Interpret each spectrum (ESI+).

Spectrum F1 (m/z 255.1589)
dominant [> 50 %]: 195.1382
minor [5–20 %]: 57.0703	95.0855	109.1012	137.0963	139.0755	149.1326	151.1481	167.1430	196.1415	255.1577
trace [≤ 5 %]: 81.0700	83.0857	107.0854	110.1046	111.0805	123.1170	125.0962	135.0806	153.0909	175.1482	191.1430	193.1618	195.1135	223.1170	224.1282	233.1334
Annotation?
Likely formula C14H22O4 ([M+H]+, ion C14H23O4+). RT = 256 s.
Annotated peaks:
255.1577 C14H23O4+ (precursor)
195.1382 C12H19O2+ (C2H4O2 lost)
191.1430 C13H19O+ (CH2O2 + H2O lost)
167.1430 C11H19O+ (C3H4O3 lost)
151.1481 C11H19+
149.1326 C11H17+
139.0755 C8H11O2+
137.0963 C9H13O+
135.0806 C9H11O+
125.0962 C8H13O+
109.1012 C8H13+
95.0855 C7H11+
57.0703 C4H9+

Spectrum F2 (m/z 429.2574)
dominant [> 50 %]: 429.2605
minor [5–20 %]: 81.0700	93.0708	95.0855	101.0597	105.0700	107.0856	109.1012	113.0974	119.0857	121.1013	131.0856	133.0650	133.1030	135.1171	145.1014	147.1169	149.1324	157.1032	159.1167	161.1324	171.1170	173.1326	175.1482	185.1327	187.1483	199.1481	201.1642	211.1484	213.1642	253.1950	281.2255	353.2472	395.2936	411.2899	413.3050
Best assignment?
Likely formula C24H38O5 ([M+Na]+, ion C24H38NaO5+). This scan alone may not settle the call. RT = 256 s.
Annotated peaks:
429.2605 C24H38NaO5+ (precursor)
253.1950 C19H25+
213.1642 C16H21+
211.1484 C16H19+
201.1642 C15H21+
199.1481 C15H19+
187.1483 C14H19+
185.1327 C14H17+
175.1482 C13H19+
173.1326 C13H17+
171.1170 C13H15+
161.1324 C12H17+
159.1167 C12H15+
149.1324 C11H17+
147.1169 C11H15+
145.1014 C11H13+
135.1171 C10H15+
133.0650 C9H9O+
131.0856 C10H11+
121.1013 C9H13+
119.0857 C9H11+
109.1012 C8H13+
107.0856 C8H11+
105.0700 C8H9+
101.0597 C5H9O2+
95.0855 C7H11+
93.0708 C7H9+
81.0700 C6H9+
Ranked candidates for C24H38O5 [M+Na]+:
3-Dehydrocholic acid, CC(CCC(=O)O)C1CCC2C3C(O)CC4CC(=O)CCC4(C)C3CC(O)C12C, p=0.19
3alpha,6beta,7beta-Trihydroxy-5beta-chol-22-en-24-oic Acid, CC(C=CC(=O)O)C1CCC2C3C(O)C(O)C4CC(O)CCC4(C)C3CCC12C, p=0.04
not listed, p=0.77

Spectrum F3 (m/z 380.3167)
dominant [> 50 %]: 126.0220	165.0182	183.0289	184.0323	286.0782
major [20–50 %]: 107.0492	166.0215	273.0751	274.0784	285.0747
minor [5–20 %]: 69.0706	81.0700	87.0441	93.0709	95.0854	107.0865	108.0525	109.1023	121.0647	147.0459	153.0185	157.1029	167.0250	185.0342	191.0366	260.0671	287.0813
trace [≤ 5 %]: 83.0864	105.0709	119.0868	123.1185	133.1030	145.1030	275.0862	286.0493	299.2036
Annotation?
Ion formula probably C23H42NO3+. Another ion of the same compound would help confirm this. Some main peaks are unassigned, so the spectrum may be mixed. RT = 258 s

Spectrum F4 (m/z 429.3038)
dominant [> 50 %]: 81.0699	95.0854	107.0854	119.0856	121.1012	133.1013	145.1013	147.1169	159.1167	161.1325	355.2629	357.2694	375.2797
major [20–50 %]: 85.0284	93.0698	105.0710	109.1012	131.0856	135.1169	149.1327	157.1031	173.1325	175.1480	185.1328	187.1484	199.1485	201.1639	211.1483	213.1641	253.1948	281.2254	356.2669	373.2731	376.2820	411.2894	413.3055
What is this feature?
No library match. No confident formula. Small ions: 173.1325 C13H17+, 161.1325 C12H17+, 159.1167 C12H15+, 149.1327 C11H17+, 147.1169 C11H15+, 145.1013 C11H13+, 135.1169 C10H15+, 133.1013 C10H13+, 131.0856 C10H11+, 121.1012 C9H13+, 119.0856 C9H11+, 109.1012 C8H13+, 107.0854 C8H11+, 105.0710 C8H9+, 95.0854 C7H11+, 93.0698 C7H9+, 85.0284 C4H5O2+, 81.0699 C6H9+. RT = 258 s

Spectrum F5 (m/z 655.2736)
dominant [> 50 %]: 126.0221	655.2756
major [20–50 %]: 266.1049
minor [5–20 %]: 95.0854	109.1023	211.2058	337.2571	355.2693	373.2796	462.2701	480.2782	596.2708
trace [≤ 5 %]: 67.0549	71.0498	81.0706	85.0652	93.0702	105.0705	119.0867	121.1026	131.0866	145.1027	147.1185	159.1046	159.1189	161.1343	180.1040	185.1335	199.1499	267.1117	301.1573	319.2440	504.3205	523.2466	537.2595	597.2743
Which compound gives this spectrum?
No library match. No confident formula. Small ions: 109.1023 C8H13+, 95.0854 C7H11+, 81.0706 C6H9+. RT = 259 s

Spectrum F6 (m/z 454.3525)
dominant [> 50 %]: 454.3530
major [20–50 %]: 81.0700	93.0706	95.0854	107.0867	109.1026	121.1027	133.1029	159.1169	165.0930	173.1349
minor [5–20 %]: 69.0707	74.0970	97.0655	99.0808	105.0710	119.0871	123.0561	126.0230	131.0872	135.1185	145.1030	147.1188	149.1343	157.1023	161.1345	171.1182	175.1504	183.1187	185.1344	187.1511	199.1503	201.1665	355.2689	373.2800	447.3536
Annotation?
Ion formula probably C26H48NO5+. This scan alone may not settle the call. RT = 260 s

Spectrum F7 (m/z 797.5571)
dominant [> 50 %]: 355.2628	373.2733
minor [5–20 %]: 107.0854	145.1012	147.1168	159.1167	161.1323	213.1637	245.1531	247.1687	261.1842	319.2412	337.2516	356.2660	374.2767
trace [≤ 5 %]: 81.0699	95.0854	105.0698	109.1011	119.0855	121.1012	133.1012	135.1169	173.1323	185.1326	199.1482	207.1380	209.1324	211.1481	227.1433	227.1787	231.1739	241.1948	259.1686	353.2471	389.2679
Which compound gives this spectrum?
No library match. No confident formula. Small ions: 161.1323 C12H17+, 159.1167 C12H15+, 147.1168 C11H15+, 145.1012 C11H13+, 107.0854 C8H11+. RT = 262 s

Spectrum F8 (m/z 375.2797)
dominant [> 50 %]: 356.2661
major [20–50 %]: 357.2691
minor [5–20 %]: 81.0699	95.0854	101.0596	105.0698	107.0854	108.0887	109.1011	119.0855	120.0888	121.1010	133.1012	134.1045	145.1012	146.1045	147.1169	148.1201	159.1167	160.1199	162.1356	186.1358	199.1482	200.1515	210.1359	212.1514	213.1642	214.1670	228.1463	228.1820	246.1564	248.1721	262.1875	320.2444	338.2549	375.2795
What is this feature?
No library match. No confident formula. Small ions: 159.1167 C12H15+, 147.1169 C11H15+, 145.1012 C11H13+, 133.1012 C10H13+, 121.1010 C9H13+, 119.0855 C9H11+, 109.1011 C8H13+, 107.0854 C8H11+, 105.0698 C8H9+, 95.0854 C7H11+, 81.0699 C6H9+. RT = 263 s

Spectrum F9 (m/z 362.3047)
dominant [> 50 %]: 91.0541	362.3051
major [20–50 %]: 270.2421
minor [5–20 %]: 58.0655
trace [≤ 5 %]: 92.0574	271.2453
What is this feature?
[M]+ of C23H40NO2; probably C[N+](C)(CCCCCCCCCCCCCC(=O)O)Cc1ccccc1 or a near isomer. Likely class: Benzene and substituted derivatives. RT = 263 s.
Annotated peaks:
362.3051 C23H40NO2+ (precursor)
270.2421 C16H32NO2+ (C7H8 lost)
91.0541 C7H7+
58.0655 C3H8N+
Ranked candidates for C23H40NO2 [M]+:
C[N+](C)(CCCCCCCCCCCCCC(=O)O)Cc1ccccc1, p=0.77
not listed, p=0.23

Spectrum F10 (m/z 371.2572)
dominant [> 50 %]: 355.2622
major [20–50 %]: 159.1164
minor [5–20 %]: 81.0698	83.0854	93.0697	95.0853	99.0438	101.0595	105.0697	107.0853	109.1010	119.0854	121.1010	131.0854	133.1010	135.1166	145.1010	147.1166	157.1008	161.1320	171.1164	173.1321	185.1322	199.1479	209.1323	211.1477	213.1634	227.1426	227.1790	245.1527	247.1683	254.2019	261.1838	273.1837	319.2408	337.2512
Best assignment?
Composition C24H35O3+; not identified further. Likely class: Steroids and steroid derivatives. RT = 264 s.
Annotated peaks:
273.1837 C18H25O2+ (C6H10O lost)
261.1838 C17H25O2+
247.1683 C16H23O2+
245.1527 C16H21O2+
227.1790 C17H23+
227.1426 C16H19O+
213.1634 C16H21+
211.1477 C16H19+
209.1323 C16H17+
199.1479 C15H19+
185.1322 C14H17+
173.1321 C13H17+
171.1164 C13H15+
161.1320 C12H17+
159.1164 C12H15+
157.1008 C12H13+
147.1166 C11H15+
145.1010 C11H13+
135.1166 C10H15+
133.1010 C10H13+
131.0854 C10H11+
121.1010 C9H13+
119.0854 C9H11+
109.1010 C8H13+
107.0853 C8H11+
105.0697 C8H9+
101.0595 C5H9O2+
99.0438 C5H7O2+
95.0853 C7H11+
93.0697 C7H9+
83.0854 C6H11+
81.0698 C6H9+

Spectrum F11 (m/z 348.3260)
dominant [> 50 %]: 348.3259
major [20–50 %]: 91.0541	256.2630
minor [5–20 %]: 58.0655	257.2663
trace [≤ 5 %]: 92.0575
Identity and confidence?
Likely formula C23H42NO ([M]+, ion C23H42NO+). Likely class: Benzene and substituted derivatives. RT = 265 s.
Annotated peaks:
348.3259 C23H42NO+ (precursor)
256.2630 C16H34NO+ (C7H8 lost)
91.0541 C7H7+
58.0655 C3H8N+
Ranked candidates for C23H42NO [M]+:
CCCCCCCCCCCCC(O)C[N+](C)(C)Cc1ccccc1 (in silico), p=0.16
not listed, p=0.84

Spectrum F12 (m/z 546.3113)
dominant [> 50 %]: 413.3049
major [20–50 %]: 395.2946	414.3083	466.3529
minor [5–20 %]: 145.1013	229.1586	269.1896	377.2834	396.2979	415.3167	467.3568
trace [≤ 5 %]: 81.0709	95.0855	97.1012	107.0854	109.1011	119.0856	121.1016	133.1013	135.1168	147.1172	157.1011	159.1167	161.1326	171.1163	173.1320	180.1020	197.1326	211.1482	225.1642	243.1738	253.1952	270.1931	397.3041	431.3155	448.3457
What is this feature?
Ion formula probably C27H48NO8S+. This scan alone may not settle the call. RT = 266 s

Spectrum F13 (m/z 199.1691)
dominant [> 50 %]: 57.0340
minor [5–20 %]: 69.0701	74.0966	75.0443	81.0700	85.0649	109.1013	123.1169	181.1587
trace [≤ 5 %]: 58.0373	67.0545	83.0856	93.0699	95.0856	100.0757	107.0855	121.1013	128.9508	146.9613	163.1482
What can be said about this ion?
Likely formula C12H22O2 ([M+H]+, ion C12H23O2+). RT = 266 s.
Annotated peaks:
181.1587 C12H21O+ (H2O lost)
163.1482 C12H19+ (2 H2O lost)
123.1169 C9H15+ (C3H8O2 lost)
109.1013 C8H13+ (C4H10O2 lost)
107.0855 C8H11+ (C4H12O2 lost)
85.0649 C5H9O+
81.0700 C6H9+
75.0443 C3H7O2+
69.0701 C5H9+
57.0340 C3H5O+

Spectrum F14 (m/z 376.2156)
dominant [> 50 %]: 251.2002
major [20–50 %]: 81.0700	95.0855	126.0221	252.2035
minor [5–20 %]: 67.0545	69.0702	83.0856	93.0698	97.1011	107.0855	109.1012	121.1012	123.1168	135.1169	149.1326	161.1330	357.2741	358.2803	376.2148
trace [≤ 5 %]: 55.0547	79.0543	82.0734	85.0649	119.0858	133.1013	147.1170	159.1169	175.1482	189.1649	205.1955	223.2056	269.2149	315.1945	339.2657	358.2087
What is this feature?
A weak lead: FA 16:2;O amide of taurine, C18H33NO5S, [M+H]+. RT = 267 s.
Annotated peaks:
376.2148 C18H34NO5S+ (precursor)
251.2002 C16H27O2+
161.1330 C12H17+
149.1326 C11H17+
147.1170 C11H15+
135.1169 C10H15+
133.1013 C10H13+
126.0221 C2H8NO3S+
123.1168 C9H15+
121.1012 C9H13+
109.1012 C8H13+
107.0855 C8H11+
97.1011 C7H13+
95.0855 C7H11+
93.0698 C7H9+
83.0856 C6H11+
81.0700 C6H9+
69.0702 C5H9+
67.0545 C5H7+

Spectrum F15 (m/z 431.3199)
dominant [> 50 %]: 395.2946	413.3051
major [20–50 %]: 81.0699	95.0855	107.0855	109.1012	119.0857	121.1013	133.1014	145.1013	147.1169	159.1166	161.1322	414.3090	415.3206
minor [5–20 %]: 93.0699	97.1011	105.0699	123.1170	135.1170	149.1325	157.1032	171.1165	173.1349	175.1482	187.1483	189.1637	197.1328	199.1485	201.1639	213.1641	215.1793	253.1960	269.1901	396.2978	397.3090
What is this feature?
Ion formula probably C23H44NO6+. The selected precursor is its M+1 isotope peak. RT = 269 s

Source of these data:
Organism or sample type: Mus musculus
Instrument: Q-Exactive
Preparation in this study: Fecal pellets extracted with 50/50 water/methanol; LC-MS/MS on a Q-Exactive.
Genotype: LDLR knockout
Dose: 8 weeks
Time: collection 3
Cage: 4
Treatment: room air control
Medium: high-fat diet
Latitude and longitude as deposited: 32.84 N, 117.26 W
Setting: On counter
Extract: 50/50 water/methanol
Material: feces
Study: Mouse Fecal Metabolites
